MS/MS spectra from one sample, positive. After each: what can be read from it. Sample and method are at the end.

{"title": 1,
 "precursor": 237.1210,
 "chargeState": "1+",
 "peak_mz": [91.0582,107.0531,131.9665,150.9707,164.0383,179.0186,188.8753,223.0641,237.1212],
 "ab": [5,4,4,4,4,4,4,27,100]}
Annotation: Composition C10H18N2NaO3+; not identified further. Another ion of the same compound would help confirm this. Retention time: 7.7 min.

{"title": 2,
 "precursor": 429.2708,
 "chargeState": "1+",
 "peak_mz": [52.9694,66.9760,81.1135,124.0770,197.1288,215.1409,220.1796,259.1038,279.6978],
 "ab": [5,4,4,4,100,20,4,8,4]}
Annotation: Ion formula probably C20H37N4O6+. (p = 0.74). Retention time: 7.7 min.
Peak formulas, by exact mass: 197.1288 C10H17N2O2+; 215.1409 C13H17N3+•; 259.1038 C9H15N4O5+

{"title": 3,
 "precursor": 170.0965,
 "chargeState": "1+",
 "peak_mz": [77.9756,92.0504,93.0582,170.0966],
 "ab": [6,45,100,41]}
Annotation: Composition C12H12N+; not identified further. This scan alone may not settle the call. (p = 0.98). Retention time: 8.1 min.
Peak formulas, by exact mass: 92.0504 C6H6N+ (C6H6 lost); 93.0582 C6H7N+•; 170.0966 C12H12N+ (precursor)

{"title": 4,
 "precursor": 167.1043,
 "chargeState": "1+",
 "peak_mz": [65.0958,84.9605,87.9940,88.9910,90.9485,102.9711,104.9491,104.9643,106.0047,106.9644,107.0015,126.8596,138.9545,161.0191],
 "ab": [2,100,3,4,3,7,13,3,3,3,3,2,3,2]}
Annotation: Reads as inorganic or metal-containing ion. This scan alone may not settle the call. (p = 0.78). Retention time: 8.3 min.

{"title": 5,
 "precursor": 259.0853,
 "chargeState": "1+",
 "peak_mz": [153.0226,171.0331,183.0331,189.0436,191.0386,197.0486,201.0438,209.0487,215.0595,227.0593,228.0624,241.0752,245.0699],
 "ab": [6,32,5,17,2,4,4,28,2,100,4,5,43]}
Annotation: Reads as metal adduct ion. (p = 0.89). Retention time: 8.4 min.

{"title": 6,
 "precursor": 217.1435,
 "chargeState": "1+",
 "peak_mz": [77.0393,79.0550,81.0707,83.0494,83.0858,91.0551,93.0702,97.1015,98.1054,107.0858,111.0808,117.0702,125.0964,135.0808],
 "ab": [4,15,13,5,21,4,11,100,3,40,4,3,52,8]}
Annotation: A weak lead: MG 8:0;O, C11H22O5, [M+H-H2O]+. (p = 0.68). Retention time: 8.4 min.
Peak formulas, by exact mass: 79.0550 C6H7+; 81.0707 C6H9+; 83.0494 C5H7O+; 83.0858 C6H11+; 91.0551 C7H7+; 93.0702 C7H9+; 97.1015 C7H13+; 107.0858 C8H11+; 111.0808 C7H11O+; 125.0964 C8H13O+ (C3H8O3 lost); 135.0808 C9H11O+ (C2H10O3 lost)

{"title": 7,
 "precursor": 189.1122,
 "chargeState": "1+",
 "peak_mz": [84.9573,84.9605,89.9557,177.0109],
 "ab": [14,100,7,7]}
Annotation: Ion formula probably C9H17O4+. Some main peaks are unassigned, so the spectrum may be mixed. Retention time: 8.4 min.

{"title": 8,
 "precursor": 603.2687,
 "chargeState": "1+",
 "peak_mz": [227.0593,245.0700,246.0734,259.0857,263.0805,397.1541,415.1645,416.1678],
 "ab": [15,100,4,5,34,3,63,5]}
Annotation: Candidate ion formulas, none certain: C25H49O12P2+, score 0.09. Retention time: 8.4 min.

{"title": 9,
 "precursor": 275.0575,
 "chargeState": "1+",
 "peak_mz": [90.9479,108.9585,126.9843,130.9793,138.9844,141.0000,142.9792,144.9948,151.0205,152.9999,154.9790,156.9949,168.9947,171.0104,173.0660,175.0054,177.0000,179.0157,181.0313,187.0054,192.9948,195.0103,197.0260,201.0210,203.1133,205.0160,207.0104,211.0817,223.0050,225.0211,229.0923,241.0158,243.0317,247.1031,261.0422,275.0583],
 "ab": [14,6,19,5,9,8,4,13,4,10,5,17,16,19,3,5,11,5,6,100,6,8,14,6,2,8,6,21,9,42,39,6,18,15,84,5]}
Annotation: Reads as iron adduct ion (FeC10H19O5+). (p = 0.88). Retention time: 8.4 min.

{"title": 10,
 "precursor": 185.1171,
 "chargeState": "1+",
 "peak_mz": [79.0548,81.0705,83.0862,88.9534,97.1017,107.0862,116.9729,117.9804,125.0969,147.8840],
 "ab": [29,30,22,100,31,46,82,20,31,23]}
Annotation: C10H17O3+; most likely C10H16O3 as [M+H]+. No structure assigned. Some main peaks are unassigned, so the spectrum may be mixed. Retention time: 8.4 min.

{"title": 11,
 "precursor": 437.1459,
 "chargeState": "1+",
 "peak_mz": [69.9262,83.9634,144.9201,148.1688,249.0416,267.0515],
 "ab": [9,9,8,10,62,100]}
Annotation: Candidate ion formulas, none certain: C22H21N4O6+, score 0.17. Retention time: 8.4 min.

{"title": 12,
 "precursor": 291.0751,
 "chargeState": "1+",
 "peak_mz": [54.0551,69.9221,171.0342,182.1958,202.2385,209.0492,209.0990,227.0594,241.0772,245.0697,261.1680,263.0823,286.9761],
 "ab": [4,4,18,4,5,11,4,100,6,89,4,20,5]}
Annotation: Candidate ion formulas, none certain: C8H21O7P2+, score 0.11. Losses from the precursor: CH2O2 to 245.0697, CH2O2 + H2O to 227.0594. Retention time: 8.5 min.

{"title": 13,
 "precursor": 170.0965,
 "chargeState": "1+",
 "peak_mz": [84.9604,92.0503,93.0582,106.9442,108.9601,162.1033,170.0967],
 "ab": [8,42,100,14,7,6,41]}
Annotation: Composition C12H12N+; not identified further. This scan alone may not settle the call. (p = 0.98). Retention time: 9.5 min.
Peak formulas, by exact mass: 92.0503 C6H6N+ (C6H6 lost); 93.0582 C6H7N+•; 170.0967 C12H12N+ (precursor)

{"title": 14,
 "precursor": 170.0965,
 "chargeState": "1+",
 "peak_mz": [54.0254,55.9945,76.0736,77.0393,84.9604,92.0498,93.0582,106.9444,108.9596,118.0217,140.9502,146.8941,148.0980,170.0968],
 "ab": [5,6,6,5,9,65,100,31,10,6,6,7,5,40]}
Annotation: Composition C12H12N+; not identified further. This scan alone may not settle the call. (p = 0.98). Retention time: 9.9 min.
Peak formulas, by exact mass: 77.0393 C6H5+ (C6H7N lost); 92.0498 C6H6N+ (C6H6 lost); 93.0582 C6H7N+•; 170.0968 C12H12N+ (precursor)

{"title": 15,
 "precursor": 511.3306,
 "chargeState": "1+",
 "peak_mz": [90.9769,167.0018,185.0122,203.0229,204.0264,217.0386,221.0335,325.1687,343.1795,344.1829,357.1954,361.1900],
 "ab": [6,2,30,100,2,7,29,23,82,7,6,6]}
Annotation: Candidate ion formulas, none certain: C25H53O6P2+, score 0.35. Retention time: 10.6 min.

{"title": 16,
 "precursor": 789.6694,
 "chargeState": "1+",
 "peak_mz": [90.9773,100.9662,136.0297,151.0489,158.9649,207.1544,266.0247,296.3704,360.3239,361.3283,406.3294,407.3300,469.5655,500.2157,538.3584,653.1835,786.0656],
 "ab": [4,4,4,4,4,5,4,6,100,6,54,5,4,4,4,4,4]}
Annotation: C46H90N2NaO6+; most likely C23H45NO3 as [2M+Na]+. No structure assigned. Another ion of the same compound would help confirm this. (p = 0.73). Retention time: 10.8 min.
Peak formulas, by exact mass: 151.0489 C5H8N2NaO2+; 360.3239 C22H43NNaO+; 406.3294 C23H45NNaO3+

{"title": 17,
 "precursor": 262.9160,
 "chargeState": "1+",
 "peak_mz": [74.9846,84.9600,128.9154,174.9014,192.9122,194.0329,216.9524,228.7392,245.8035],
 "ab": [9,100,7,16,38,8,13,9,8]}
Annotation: Reads as inorganic or metal-containing ion. (p = 0.80). Retention time: 11.8 min.

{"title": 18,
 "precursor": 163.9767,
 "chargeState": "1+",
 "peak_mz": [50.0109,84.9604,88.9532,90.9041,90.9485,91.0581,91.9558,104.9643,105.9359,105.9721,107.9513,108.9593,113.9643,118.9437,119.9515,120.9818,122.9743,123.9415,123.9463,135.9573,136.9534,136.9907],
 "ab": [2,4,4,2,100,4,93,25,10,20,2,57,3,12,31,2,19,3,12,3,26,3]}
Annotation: Reads as inorganic or metal-containing ion. (p = 0.80). Retention time: 12.8 min.

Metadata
Acquired on: Thermo Fusion
Material: metabolite standards
Run type: standard
Data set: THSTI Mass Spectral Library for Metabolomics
Keywords: metabolomics, standards
MassIVE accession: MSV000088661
